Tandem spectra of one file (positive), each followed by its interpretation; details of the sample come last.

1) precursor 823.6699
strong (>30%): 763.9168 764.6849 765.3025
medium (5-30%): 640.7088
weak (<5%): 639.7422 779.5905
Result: Ion formula C46H93N2NaO6P+; adduct and structure open. This scan alone may not settle the call. Some main peaks are unassigned, so the spectrum may be mixed. Eluted at 23.9 min.

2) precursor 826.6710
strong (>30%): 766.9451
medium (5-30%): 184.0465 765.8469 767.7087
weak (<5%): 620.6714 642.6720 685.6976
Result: Tentative composition C48H93NO7P+. This scan alone may not settle the call. Some main peaks are unassigned, so the spectrum may be mixed. Eluted at 24.0 min.

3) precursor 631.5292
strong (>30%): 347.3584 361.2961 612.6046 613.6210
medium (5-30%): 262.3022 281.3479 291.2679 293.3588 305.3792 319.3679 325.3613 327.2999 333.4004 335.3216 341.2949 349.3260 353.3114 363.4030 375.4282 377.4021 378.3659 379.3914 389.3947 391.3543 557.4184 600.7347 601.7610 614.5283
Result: Tentative composition C38H72NaO5+. Another ion of the same compound would help confirm this. Eluted at 24.0 min.

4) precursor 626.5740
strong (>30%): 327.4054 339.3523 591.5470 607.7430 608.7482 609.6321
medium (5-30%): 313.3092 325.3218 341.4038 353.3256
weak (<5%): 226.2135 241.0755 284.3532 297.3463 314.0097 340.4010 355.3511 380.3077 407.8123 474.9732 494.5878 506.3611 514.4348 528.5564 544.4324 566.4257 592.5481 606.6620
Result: Tentative composition C38H76NO5+. This scan alone may not settle the call. Some main peaks are unassigned, so the spectrum may be mixed. Eluted at 24.0 min.

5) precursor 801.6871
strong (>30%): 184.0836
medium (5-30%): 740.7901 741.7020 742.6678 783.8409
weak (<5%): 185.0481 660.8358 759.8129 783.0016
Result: Tentative composition C46H94N2O6P+. Eluted at 24.0 min.

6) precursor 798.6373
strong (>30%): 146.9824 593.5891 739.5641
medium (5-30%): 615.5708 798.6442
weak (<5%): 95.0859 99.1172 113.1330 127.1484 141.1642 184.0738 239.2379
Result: Probably PC O-36:0, C44H90NO7P, as [M+Na]+. Eluted at 24.0 min.
Peaks: 146.9824 = C2H5NaO4P+; 593.5891 = C39H77O3+; 615.5708 = C39H76NaO3+; 739.5641 = C41H81NaO7P+; 798.6442 = C44H90NNaO7P+ (precursor)

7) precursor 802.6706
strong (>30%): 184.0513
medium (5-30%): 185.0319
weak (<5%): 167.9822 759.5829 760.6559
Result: Tentative composition C46H93NO7P+. This scan alone may not settle the call. Eluted at 24.1 min.

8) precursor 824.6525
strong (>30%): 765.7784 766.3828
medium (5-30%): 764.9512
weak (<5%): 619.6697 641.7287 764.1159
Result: Ion formula C46H92NNaO7P+; adduct and structure open. Another ion of the same compound would help confirm this. Some main peaks are unassigned, so the spectrum may be mixed. Eluted at 24.1 min.

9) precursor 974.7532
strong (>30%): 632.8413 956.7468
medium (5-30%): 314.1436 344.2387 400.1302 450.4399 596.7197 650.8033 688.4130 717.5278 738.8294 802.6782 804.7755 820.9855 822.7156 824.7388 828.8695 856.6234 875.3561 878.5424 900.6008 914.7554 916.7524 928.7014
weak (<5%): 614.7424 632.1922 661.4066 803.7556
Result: Tentative composition C54H104NO13+. Eluted at 24.1 min.

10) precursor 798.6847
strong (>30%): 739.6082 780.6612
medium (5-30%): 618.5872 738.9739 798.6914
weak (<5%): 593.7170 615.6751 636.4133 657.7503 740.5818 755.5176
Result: Tentative composition C47H92NO8+. Eluted at 24.2 min.

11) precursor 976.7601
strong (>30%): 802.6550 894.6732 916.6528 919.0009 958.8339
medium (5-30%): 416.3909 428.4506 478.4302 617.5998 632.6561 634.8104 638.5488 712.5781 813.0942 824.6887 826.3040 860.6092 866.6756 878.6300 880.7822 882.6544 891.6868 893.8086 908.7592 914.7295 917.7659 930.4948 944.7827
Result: Tentative composition C54H104NO13+. What was isolated is the M+2 isotope of that ion. Eluted at 24.2 min.

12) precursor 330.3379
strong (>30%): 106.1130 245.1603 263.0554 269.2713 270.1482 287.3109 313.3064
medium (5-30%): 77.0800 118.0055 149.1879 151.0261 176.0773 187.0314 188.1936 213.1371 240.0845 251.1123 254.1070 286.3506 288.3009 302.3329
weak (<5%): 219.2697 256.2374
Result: Ion formula C20H44NO2+; adduct and structure open. Some main peaks are unassigned, so the spectrum may be mixed. Eluted at 24.3 min.

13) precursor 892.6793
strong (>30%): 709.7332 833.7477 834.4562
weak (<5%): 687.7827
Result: Ion formula C50H96NNaO8P+; adduct and structure open. This scan alone may not settle the call. Some main peaks are unassigned, so the spectrum may be mixed. Eluted at 24.3 min.

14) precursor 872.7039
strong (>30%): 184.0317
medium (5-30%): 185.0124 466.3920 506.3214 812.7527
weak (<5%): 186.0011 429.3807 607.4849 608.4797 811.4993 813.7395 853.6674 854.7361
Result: Tentatively the lipid PC 42:2 (C50H96NO8P, [M+H]+). What was isolated is the M+2 isotope of that ion. Eluted at 24.3 min.

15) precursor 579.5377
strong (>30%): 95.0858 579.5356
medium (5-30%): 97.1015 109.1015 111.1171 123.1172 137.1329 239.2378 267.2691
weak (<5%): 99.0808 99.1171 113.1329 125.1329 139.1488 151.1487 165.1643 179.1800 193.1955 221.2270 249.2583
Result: Tentative composition C37H71O4+. Eluted at 24.3 min.
Peaks: 95.0858 = C7H11+; 97.1015 = C7H13+; 99.1171 = C7H15+; 109.1015 = C8H13+; 111.1171 = C8H15+; 123.1172 = C9H15+; 125.1329 = C9H17+; 137.1329 = C10H17+; 151.1487 = C11H19+; 165.1643 = C12H21+; 221.2270 = C16H29+; 239.2378 = C16H31O+; 249.2583 = C18H33+; 267.2691 = C18H35O+; 579.5356 = C37H71O4+ (precursor)

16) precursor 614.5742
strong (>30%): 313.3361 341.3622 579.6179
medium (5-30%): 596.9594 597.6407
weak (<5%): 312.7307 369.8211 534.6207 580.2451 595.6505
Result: Tentative composition C37H76NO5+. This scan alone may not settle the call. Eluted at 24.4 min.

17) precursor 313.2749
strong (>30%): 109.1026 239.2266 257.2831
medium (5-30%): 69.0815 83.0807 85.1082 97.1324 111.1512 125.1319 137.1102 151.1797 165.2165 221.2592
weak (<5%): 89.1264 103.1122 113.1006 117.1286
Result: Tentative composition C19H37O3+. This scan alone may not settle the call. Some main peaks are unassigned, so the spectrum may be mixed. Eluted at 24.4 min.

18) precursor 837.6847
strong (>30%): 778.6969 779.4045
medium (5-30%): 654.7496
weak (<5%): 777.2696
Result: Ion formula C47H95N2NaO6P+; adduct and structure open. This scan alone may not settle the call. Eluted at 24.4 min.

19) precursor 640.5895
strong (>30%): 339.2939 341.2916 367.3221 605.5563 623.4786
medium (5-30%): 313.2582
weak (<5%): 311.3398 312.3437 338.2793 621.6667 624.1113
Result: Ion formula C39H78NO5+; adduct and structure open. Eluted at 24.4 min.

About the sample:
Sample origin: Homo sapiens
Mass spectrometer: LTQ Orbitrap Velos
Strain: HEK293T
Treatment: viral protein NSP5 C145A mutant plasmid
Time: 48 h
Material: cells
Dataset: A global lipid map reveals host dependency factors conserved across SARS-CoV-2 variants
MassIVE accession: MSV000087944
